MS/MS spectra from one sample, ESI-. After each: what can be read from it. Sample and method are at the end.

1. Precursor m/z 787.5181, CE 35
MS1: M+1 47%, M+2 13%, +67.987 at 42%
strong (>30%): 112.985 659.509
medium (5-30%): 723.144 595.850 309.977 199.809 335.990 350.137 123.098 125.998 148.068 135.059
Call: Tentative composition C39H77N2NaO10P-. This ion alone may not settle the call. Estimated probability 0.72. Elutes at 320 s.
Peaks:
- 112.985 C2H2NaO4-

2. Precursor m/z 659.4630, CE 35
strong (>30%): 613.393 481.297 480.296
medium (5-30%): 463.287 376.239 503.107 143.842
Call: Tentative composition C36H68O8P-. This ion alone may not settle the call. Some main peaks are unassigned, so the spectrum may be mixed. The spectrum may be mixed. Elutes at 321 s.

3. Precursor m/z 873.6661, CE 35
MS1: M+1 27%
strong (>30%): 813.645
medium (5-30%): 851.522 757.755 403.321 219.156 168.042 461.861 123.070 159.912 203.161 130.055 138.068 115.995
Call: Likely the lipid SM 42:2;O3 (C47H93N2O7P, [M+HCOO]-). This scan alone may not settle the call. Estimated probability 0.77. Elutes at 322 s.
Peaks:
- 168.042 C4H11NO4P-
- 813.645 C46H90N2O7P- (loss of C2H4O2)

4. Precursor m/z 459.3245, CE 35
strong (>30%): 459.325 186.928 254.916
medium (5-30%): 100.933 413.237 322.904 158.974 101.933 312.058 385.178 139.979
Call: Tentative composition C32H43O2-. This ion alone may not settle the call. Some main peaks are unassigned, so the spectrum may be mixed. The spectrum may be mixed. Elutes at 323 s.

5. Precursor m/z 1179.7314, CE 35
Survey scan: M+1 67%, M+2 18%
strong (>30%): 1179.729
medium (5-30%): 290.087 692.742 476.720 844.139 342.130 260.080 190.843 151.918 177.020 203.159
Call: Tentative composition C59H107N2O21-. Estimated probability 0.56. Elutes at 323 s.
Chance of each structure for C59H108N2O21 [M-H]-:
- GM3 d18:1/18:0, CCCCCCCCCCCCCC=CC(O)C(COC1OC(CO)C(OC2OC(CO)C(O)C(OC3(C(=O)O)CC(O)C(NC(C)=O)C(C(O)C(O)CO)O3)C2O)C(O)C1O)NC(=O)CCCCCCCCCCCCCCCCC (43%)
- something else (57%)
Peaks:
- 177.020 C9H5O4-
- 290.087 C11H16NO8-
- 342.130 C26H16N-
- 1179.729 precursor

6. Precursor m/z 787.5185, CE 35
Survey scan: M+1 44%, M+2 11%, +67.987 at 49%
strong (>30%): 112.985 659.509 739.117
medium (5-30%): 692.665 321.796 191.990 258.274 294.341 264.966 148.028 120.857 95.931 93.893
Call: Tentative composition C39H77N2NaO10P-. This ion alone may not settle the call. Estimated probability 0.72. Elutes at 323 s.
Peaks:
- 112.985 C2H2NaO4-

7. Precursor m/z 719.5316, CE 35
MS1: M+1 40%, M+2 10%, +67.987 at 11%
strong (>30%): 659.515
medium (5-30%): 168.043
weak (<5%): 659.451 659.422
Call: Tentative composition C38H76N2O8P-. Elutes at 324 s.

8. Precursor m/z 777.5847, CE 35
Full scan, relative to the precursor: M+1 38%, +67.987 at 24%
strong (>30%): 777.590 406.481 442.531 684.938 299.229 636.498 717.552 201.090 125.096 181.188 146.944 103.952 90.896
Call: The ion is C46H81O9-. This scan alone may not settle the call. Some main peaks are unassigned, so the spectrum may be mixed. Elutes at 325 s.

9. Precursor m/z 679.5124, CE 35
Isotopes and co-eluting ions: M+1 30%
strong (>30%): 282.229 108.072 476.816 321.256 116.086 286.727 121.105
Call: Tentative composition C40H71O8-. This scan alone may not settle the call. Some main peaks are unassigned, so the spectrum may be mixed. Elutes at 326 s.

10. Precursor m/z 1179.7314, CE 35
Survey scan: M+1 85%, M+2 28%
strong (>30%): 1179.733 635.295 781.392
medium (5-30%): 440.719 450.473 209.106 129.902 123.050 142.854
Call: Tentative composition C59H107N2O21-. This scan alone may not settle the call. Elutes at 326 s.

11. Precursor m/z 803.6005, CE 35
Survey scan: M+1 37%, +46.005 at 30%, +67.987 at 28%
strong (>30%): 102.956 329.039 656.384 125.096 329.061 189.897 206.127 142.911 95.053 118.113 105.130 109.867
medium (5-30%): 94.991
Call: The ion is C48H83O9-. This scan alone may not settle the call. Some main peaks are unassigned, so the spectrum may be mixed. Elutes at 327 s.

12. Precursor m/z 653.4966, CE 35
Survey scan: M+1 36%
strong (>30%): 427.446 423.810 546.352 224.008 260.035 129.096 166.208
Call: Tentative composition C38H69O8-. This scan alone may not settle the call. Some main peaks are unassigned, so the spectrum may be mixed. Elutes at 327 s.

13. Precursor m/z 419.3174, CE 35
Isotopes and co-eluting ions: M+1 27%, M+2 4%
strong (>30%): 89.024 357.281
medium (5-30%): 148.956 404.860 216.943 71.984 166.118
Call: Tentative formulas, best first: C26H43O4- 0.61. If right, neutral C26H44O4, [M-H]-. Under C26H43O4-: main product ions: 357.281 C24H37O2-, 89.024 C3H5O3-. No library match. Elutes at 328 s.

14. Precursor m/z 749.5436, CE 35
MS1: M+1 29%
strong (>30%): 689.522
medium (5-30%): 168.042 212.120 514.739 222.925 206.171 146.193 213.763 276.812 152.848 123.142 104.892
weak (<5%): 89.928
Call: Tentative composition C39H78N2O9P-. Estimated probability 0.50. Elutes at 328 s.
Peaks:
- 168.042 C4H11NO4P-
- 689.522 C37H74N2O7P- (loss of C2H4O2)

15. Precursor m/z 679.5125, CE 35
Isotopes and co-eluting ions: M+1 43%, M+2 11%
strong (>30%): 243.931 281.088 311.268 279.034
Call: Tentative composition C40H71O8-. This scan alone may not settle the call. Some main peaks are unassigned, so the spectrum may be mixed. Elutes at 329 s.

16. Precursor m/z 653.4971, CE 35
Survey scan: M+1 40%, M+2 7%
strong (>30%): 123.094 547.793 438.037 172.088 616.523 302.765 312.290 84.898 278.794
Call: Tentative composition C38H69O8-. This scan alone may not settle the call. Some main peaks are unassigned, so the spectrum may be mixed. Elutes at 330 s.

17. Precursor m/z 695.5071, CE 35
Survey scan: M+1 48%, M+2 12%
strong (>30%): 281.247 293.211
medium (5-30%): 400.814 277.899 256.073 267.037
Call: No confident formula. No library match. Elutes at 332 s.

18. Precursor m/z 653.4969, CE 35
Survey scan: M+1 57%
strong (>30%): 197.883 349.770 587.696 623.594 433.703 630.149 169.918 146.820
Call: Tentative composition C38H69O8-. This scan alone may not settle the call. Some main peaks are unassigned, so the spectrum may be mixed. Elutes at 333 s.

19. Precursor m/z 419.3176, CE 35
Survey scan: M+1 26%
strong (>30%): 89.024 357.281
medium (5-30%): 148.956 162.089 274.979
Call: Tentative formulas, best first: C26H43O4- 0.64. If right, neutral C26H44O4, [M-H]-. Under C26H43O4-: main product ions: 357.281 C24H37O2-, 89.024 C3H5O3-. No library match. Elutes at 335 s.

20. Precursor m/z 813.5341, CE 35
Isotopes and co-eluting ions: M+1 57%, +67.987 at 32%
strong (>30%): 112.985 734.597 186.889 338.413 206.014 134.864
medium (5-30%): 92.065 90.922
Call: Tentative composition C41H79N2NaO10P-. This ion alone may not settle the call. Some main peaks are unassigned, so the spectrum may be mixed. Elutes at 335 s.

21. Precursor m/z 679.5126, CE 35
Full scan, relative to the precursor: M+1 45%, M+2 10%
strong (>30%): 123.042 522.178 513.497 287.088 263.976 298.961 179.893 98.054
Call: Tentative composition C40H71O8-. This scan alone may not settle the call. Some main peaks are unassigned, so the spectrum may be mixed. Elutes at 335 s.

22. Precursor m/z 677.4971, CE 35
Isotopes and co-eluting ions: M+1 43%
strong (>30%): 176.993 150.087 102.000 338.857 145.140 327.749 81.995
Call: Tentative composition C40H69O8-. This scan alone may not settle the call. Some main peaks are unassigned, so the spectrum may be mixed. Elutes at 335 s.

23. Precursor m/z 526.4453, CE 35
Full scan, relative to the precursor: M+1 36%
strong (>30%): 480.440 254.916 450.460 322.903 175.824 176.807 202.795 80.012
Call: Tentative composition C31H60NO5-. Some main peaks are unassigned, so the spectrum may be mixed. Elutes at 336 s.

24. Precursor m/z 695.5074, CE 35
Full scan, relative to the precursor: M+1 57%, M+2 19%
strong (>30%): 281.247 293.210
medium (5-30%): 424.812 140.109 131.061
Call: Tentative formulas, best first: C40H72O7P- 0.19. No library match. Elutes at 337 s.

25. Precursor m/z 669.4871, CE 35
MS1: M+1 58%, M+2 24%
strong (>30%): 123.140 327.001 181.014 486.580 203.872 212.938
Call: Tentative composition C38H69O9-. This ion alone may not settle the call. Some main peaks are unassigned, so the spectrum may be mixed. Elutes at 338 s.

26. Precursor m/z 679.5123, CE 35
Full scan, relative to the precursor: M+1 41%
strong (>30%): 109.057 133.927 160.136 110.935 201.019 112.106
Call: Tentative composition C40H71O8-. This scan alone may not settle the call. Some main peaks are unassigned, so the spectrum may be mixed. Elutes at 338 s.

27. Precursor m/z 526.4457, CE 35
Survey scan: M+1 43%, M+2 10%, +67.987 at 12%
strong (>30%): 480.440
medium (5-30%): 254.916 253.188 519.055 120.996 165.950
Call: Tentative composition C31H60NO5-. Estimated probability 0.65. Elutes at 339 s.
Peaks:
- 480.440 C30H58NO3- (loss of CH2O2)

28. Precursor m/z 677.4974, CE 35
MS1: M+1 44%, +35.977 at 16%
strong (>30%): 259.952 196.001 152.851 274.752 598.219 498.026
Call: Tentative composition C40H69O8-. This scan alone may not settle the call. Some main peaks are unassigned, so the spectrum may be mixed. Elutes at 339 s.

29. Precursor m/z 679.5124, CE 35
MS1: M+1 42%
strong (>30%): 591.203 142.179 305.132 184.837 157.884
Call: Tentative composition C40H71O8-. This scan alone may not settle the call. Some main peaks are unassigned, so the spectrum may be mixed. Elutes at 342 s.

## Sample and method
Source: Homo sapiens
Acquired on: Obitrap ID-X Tribrid
Study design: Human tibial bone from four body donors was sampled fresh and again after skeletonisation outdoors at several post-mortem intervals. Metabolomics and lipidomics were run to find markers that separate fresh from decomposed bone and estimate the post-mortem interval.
Sample: method: HILIC, negative ESI, metabolomics; clinical group: deceased body donor; time: 2-10 days (fresh, pre-placement); decomposition stage: Fresh; material: tibial bone
Data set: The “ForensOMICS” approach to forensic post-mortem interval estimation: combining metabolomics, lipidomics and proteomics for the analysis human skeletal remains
